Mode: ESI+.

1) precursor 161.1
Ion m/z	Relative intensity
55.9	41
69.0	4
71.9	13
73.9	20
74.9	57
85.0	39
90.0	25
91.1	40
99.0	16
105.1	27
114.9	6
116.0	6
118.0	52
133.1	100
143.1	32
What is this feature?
Likely inorganic or metal-containing ion. A better scan would help confirm this. Confidence 0.78. It comes off at 8.0 min.

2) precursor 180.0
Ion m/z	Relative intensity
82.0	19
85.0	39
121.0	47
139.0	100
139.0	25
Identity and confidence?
Likely inorganic or metal-containing ion. A better scan would help confirm this. Confidence 0.78. It comes off at 8.0 min.

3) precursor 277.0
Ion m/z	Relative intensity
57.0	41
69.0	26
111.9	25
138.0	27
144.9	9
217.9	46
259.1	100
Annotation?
Likely inorganic or metal-containing ion. A better scan would help confirm this. Confidence 0.78. It comes off at 8.1 min.

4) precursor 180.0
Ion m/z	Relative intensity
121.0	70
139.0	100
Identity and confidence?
Likely inorganic or metal-containing ion. A better scan would help confirm this. Confidence 0.78. It comes off at 8.1 min.

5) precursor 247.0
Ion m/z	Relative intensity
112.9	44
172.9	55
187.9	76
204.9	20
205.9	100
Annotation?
Likely inorganic or metal-containing ion. A better scan would help confirm this. Confidence 0.78. It comes off at 8.1 min.

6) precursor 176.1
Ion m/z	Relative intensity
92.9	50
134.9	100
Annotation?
Likely inorganic or metal-containing ion. A better scan would help confirm this. Confidence 0.77. It comes off at 8.1 min.

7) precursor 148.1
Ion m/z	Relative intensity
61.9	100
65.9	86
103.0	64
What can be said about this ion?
Likely inorganic or metal-containing ion. A better scan would help confirm this. Confidence 0.73. It comes off at 8.1 min.

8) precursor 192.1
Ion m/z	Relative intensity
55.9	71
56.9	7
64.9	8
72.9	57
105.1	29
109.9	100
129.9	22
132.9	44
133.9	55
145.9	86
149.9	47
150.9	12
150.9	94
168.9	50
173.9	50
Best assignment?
Likely inorganic or metal-containing ion. A better scan would help confirm this. Confidence 0.78. It comes off at 8.1 min.

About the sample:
Mass spectrometer: ABI Sciex 5600 TripleTOF
Run type: standard
This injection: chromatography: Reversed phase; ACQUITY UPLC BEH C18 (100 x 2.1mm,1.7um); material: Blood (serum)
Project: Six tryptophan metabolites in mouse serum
